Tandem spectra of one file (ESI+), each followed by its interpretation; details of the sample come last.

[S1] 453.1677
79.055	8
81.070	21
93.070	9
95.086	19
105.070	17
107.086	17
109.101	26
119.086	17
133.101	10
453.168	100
Best ion formula, uncertain: C24H30KO6+. Elutes at 332 s.
Assigned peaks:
- 453.168 C24H30KO6+ (precursor)
- 133.101 C10H13+
- 119.086 C9H11+
- 109.101 C8H13+
- 107.086 C8H11+
- 105.070 C8H9+
- 95.086 C7H11+
- 93.070 C7H9+
- 81.070 C6H9+
- 79.055 C6H7+

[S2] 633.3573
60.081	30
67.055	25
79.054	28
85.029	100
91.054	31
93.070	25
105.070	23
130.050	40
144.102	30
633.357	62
Fragments with one fitting formula: 144.102 C7H14NO2+, 130.050 C5H8NO3+, 105.070 C8H9+, 93.070 C7H9+, 91.054 C7H7+, 85.029 C4H5O2+, 79.054 C6H7+, 67.055 C5H7+, 60.081 C3H10N+. Commonly read as 91.054 (benzyl or tropylium), 85.029 (the acylcarnitine marker), though other structures fit. Tentative formulas, best first: C34H53N2O7S+ 0.15. Elutes at 333 s.

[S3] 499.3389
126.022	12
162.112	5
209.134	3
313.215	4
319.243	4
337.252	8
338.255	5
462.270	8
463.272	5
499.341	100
Best ion formula, uncertain: C29H48NaO5+. Elutes at 333 s.
